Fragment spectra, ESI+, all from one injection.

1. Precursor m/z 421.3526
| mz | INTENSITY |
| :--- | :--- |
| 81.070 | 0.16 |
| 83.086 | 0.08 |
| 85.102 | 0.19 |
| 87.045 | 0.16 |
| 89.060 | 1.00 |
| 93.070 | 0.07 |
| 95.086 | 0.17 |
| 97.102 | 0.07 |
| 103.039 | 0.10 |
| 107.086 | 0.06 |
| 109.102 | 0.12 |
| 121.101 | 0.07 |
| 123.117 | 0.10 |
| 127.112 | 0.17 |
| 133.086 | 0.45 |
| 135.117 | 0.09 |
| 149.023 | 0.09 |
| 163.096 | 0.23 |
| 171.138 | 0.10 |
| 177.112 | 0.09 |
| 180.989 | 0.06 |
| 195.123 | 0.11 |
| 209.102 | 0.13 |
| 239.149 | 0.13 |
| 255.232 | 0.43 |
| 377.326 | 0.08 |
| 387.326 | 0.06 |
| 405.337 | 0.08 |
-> Likely formula C23H48O6 ([M+H]+, ion C23H49O6+). Class: Organooxygen compounds. A better scan would help confirm this. Estimated probability 0.88. Retention time: 342 s.
Candidates for C23H48O6 [M+H]+, with the chance of each: 2-[2-[2-[2-(2-tridecoxyethoxy)ethoxy]ethoxy]ethoxy]ethanol, CCCCCCCCCCCCCOCCOCCOCCOCCOCCO: 25%; not listed: 75%
Fragment ions: 81.070 C6H9+; 83.086 C6H11+; 85.102 C6H13+; 87.045 C4H7O2+; 93.070 C7H9+; 95.086 C7H11+; 97.102 C7H13+; 103.039 C4H7O3+; 107.086 C8H11+; 109.102 C8H13+; 121.101 C9H13+; 123.117 C9H15+; 127.112 C8H15O+; 135.117 C10H15+; 163.096 C7H15O4+; 171.138 C10H19O2+; 195.123 C8H19O5+; 209.102 C8H17O6+; 239.149 C10H23O6+; 377.326 C21H45O5+

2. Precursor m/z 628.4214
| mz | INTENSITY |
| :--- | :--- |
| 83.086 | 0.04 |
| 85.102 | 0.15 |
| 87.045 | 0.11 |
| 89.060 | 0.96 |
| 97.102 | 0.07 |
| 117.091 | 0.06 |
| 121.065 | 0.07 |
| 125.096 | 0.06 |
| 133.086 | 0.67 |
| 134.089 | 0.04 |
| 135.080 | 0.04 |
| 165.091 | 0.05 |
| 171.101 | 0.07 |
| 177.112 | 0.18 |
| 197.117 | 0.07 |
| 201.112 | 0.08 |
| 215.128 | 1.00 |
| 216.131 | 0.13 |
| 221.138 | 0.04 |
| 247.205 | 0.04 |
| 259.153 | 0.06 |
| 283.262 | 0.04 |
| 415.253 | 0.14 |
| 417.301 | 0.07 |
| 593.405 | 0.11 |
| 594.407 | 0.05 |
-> Low-mass fragments fit 117.091 C6H13O2+, 97.102 C7H13+, 89.060 C4H9O2+, 87.045 C4H7O2+, 85.102 C6H13+. Often a marker: 89.060 (polyethylene glycol unit); isomers are possible. No confident formula. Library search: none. Retention time: 342 s.

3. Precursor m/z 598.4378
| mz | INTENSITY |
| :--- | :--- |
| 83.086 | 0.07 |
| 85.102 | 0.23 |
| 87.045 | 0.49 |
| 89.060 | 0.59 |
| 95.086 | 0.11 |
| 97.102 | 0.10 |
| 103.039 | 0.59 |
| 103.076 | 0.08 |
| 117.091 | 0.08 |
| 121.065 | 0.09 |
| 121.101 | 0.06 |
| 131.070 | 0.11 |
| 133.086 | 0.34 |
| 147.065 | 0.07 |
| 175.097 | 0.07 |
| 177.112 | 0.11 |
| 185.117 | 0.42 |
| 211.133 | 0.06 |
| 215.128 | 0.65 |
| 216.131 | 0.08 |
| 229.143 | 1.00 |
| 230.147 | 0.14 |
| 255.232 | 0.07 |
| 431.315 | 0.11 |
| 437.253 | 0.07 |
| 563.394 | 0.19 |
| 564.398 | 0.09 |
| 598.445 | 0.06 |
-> Low-mass fragments fit 131.070 C6H11O3+, 121.101 C9H13+, 121.065 C8H9O+, 117.091 C6H13O2+, 103.076 C5H11O2+, 103.039 C4H7O3+, 97.102 C7H13+, 95.086 C7H11+, 89.060 C4H9O2+, 87.045 C4H7O2+, 85.102 C6H13+, 83.086 C6H11+. Often a marker: 89.060 (polyethylene glycol unit); isomers are possible. No confident formula. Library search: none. Retention time: 343 s.

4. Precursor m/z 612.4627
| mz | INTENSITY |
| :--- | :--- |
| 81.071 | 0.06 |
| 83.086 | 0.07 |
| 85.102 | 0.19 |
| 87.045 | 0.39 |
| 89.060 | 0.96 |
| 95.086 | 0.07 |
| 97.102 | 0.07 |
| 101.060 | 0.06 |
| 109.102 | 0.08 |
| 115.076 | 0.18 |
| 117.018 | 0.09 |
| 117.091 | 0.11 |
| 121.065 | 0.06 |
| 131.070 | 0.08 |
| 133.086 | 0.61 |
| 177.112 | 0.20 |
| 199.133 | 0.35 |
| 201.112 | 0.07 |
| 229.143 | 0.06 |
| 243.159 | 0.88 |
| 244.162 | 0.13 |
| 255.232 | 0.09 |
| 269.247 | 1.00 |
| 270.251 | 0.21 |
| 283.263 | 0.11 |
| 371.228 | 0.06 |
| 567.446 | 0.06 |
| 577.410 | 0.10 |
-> Low-mass fragments fit 131.070 C6H11O3+, 121.065 C8H9O+, 117.091 C6H13O2+, 115.076 C6H11O2+, 109.102 C8H13+, 101.060 C5H9O2+, 97.102 C7H13+, 95.086 C7H11+, 89.060 C4H9O2+, 87.045 C4H7O2+, 85.102 C6H13+, 83.086 C6H11+, 81.071 C6H9+. Often a marker: 89.060 (polyethylene glycol unit); isomers are possible. No confident formula. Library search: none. Retention time: 345 s.

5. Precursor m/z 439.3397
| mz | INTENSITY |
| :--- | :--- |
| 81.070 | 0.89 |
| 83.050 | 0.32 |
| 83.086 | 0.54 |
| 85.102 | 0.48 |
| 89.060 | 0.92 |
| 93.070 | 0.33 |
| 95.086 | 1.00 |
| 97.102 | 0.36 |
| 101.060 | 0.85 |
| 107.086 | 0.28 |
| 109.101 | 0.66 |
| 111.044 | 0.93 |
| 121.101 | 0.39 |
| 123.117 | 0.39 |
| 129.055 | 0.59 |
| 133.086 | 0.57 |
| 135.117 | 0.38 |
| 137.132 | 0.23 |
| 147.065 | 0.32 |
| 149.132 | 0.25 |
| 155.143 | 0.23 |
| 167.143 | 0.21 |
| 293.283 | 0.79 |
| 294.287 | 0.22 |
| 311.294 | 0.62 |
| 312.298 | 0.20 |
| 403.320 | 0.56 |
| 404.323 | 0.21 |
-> Neutral losses: 2 H2O to 403.320, C6H10O4 to 293.283. Low-mass fragments fit 149.132 C11H17+, 137.132 C10H17+, 135.117 C10H15+, 123.117 C9H15+, 121.101 C9H13+, 111.044 C6H7O2+, 109.101 C8H13+, 107.086 C8H11+, 101.060 C5H9O2+, 97.102 C7H13+, 95.086 C7H11+, 93.070 C7H9+, 89.060 C4H9O2+, 85.102 C6H13+, 83.086 C6H11+, 83.050 C5H7O+, 81.070 C6H9+. Often a marker: 89.060 (polyethylene glycol unit); isomers are possible. No confident formula. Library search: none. Retention time: 345 s.

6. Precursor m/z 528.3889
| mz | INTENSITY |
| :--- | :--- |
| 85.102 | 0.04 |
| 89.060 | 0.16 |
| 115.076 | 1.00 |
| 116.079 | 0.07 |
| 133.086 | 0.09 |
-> Likely formula C29H50O7 ([M+NH4]+, ion C29H54NO7+). Estimated probability 0.74. Retention time: 347 s.
Candidates for C29H50O7 [M+NH4]+, with the chance of each: CCCCCCCCCc1ccc(OCCOCCOCCOCCOCCOC(=O)CCC)cc1: 30%; C=COCCOCCOCCOCCOCCOCCOc1ccc(CCCCCCCCC)cc1: 16%; not listed: 54%
Fragment ions: 85.102 C6H13+; 115.076 C6H11O2+

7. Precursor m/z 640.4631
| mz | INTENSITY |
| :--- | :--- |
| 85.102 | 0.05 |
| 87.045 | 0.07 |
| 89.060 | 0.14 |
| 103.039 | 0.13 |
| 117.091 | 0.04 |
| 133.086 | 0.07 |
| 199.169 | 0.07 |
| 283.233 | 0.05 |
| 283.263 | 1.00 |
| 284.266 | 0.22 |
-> [M+NH4]+ of C32H62O11; a weak lead is CCCCCCCCCCCCCCCC(=O)OCCOCCOCCOCCOCCOCCOCCOCC(=O)O or something close to it. Estimated probability 0.66. Retention time: 347 s.
Candidates for C32H62O11 [M+NH4]+, with the chance of each: CCCCCCCCCCCCCCCC(=O)OCCOCCOCCOCCOCCOCCOCCOCC(=O)O: 66%; not listed: 34%
Fragment ions: 85.102 C6H13+; 87.045 C4H7O2+; 89.060 C4H9O2+; 103.039 C4H7O3+; 117.091 C6H13O2+; 199.169 C12H23O2+; 283.263 C18H35O2+

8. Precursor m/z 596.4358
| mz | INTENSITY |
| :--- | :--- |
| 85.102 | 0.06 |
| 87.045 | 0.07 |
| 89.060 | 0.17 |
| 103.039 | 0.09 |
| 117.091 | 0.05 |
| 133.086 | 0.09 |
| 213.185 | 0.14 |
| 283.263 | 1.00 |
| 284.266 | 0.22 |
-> Low-mass fragments fit 117.091 C6H13O2+, 103.039 C4H7O3+, 89.060 C4H9O2+, 87.045 C4H7O2+, 85.102 C6H13+. Often a marker: 89.060 (polyethylene glycol unit); isomers are possible. Candidate ion formulas, none certain: C30H62NO10+ 0.42. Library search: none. Retention time: 349 s.

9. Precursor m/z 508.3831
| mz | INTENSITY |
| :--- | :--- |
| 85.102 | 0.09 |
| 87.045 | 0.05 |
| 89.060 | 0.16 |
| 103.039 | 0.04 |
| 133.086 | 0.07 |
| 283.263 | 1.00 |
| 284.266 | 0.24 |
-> Low-mass fragments fit 89.060 C4H9O2+, 85.102 C6H13+. Often a marker: 89.060 (polyethylene glycol unit); isomers are possible. Candidate ion formulas, none certain: C26H54NO8+ 0.47. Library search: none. Retention time: 349 s.

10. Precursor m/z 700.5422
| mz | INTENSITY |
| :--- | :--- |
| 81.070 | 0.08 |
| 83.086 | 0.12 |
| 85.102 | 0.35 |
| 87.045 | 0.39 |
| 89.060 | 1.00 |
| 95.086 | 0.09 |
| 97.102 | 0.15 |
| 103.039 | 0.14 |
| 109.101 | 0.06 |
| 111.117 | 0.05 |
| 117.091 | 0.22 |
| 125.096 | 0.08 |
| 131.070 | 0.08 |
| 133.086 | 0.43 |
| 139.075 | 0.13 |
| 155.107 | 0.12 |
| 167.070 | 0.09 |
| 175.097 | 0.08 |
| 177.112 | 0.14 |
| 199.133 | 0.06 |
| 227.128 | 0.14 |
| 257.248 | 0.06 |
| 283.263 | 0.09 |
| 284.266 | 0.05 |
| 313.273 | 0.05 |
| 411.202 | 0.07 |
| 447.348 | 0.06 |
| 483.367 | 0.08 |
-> Low-mass fragments fit 131.070 C6H11O3+, 125.096 C8H13O+, 117.091 C6H13O2+, 111.117 C8H15+, 109.101 C8H13+, 103.039 C4H7O3+, 97.102 C7H13+, 95.086 C7H11+, 89.060 C4H9O2+, 87.045 C4H7O2+, 85.102 C6H13+, 83.086 C6H11+, 81.070 C6H9+. Often a marker: 89.060 (polyethylene glycol unit); isomers are possible. No confident formula. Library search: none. Retention time: 351 s.

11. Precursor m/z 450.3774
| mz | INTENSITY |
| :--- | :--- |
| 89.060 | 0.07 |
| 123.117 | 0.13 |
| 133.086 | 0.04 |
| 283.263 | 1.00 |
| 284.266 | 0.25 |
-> Composition C24H52NO6+; not identified further. Much of the strong signal is not assigned to this ion. Retention time: 352 s.

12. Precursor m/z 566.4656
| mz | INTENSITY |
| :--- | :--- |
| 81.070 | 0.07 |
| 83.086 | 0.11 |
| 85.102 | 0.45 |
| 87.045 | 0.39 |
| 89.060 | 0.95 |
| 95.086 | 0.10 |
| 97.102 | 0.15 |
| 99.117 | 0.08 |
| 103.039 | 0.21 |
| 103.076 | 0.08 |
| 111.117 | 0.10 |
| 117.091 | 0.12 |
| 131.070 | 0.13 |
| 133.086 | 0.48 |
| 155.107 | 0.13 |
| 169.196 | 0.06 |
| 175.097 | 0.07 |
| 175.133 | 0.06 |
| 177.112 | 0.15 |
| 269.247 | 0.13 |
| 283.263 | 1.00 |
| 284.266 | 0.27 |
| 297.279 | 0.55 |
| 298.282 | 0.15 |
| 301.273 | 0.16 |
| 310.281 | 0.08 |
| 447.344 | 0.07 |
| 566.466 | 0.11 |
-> Low-mass fragments fit 169.196 C12H25+, 117.091 C6H13O2+, 111.117 C8H15+, 103.076 C5H11O2+, 103.039 C4H7O3+, 99.117 C7H15+, 97.102 C7H13+, 95.086 C7H11+, 89.060 C4H9O2+, 87.045 C4H7O2+, 85.102 C6H13+, 83.086 C6H11+, 81.070 C6H9+. Often a marker: 89.060 (polyethylene glycol unit); isomers are possible. No confident formula. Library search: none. Retention time: 352 s.

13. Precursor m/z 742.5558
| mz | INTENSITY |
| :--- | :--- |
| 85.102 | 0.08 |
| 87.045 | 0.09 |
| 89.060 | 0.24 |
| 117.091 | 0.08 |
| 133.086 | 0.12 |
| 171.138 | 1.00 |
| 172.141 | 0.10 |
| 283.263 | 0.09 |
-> Low-mass fragments fit 117.091 C6H13O2+, 89.060 C4H9O2+, 87.045 C4H7O2+, 85.102 C6H13+. Often a marker: 89.060 (polyethylene glycol unit); isomers are possible. No confident formula. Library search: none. Retention time: 354 s.

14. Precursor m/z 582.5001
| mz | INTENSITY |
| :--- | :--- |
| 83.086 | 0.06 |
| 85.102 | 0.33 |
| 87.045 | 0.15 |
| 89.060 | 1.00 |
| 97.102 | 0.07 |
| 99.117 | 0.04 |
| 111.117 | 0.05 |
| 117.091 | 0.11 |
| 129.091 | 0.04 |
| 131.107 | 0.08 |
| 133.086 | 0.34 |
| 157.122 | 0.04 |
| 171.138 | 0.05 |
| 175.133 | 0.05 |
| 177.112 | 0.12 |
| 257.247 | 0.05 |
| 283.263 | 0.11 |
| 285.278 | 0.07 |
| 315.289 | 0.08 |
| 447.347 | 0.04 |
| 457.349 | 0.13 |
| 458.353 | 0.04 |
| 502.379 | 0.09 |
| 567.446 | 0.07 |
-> Low-mass fragments fit 117.091 C6H13O2+, 97.102 C7H13+, 89.060 C4H9O2+, 87.045 C4H7O2+, 85.102 C6H13+, 83.086 C6H11+. Often a marker: 89.060 (polyethylene glycol unit); isomers are possible. No confident formula. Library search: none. Retention time: 361 s.

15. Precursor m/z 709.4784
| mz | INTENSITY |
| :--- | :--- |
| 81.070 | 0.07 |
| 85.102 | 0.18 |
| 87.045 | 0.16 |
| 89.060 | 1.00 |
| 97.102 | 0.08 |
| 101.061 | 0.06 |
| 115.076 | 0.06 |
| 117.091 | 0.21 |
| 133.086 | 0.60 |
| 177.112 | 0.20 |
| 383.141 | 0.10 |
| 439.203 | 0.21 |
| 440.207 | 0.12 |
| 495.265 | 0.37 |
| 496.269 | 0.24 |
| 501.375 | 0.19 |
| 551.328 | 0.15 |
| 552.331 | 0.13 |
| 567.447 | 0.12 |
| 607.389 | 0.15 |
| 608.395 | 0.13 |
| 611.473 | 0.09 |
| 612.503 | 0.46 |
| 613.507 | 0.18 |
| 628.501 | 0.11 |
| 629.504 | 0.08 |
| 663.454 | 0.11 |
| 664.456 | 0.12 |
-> Low-mass fragments fit 117.091 C6H13O2+, 115.076 C6H11O2+, 97.102 C7H13+, 89.060 C4H9O2+, 87.045 C4H7O2+, 85.102 C6H13+, 81.070 C6H9+. Often a marker: 89.060 (polyethylene glycol unit); isomers are possible. No confident formula. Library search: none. Retention time: 364 s.

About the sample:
Source given for the study: environmental samples
Acquired on: Q Exactive
Study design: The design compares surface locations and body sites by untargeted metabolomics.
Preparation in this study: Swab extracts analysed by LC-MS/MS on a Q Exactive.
Material: car surface swab
Project: MS Human habitat Group 3
Tags: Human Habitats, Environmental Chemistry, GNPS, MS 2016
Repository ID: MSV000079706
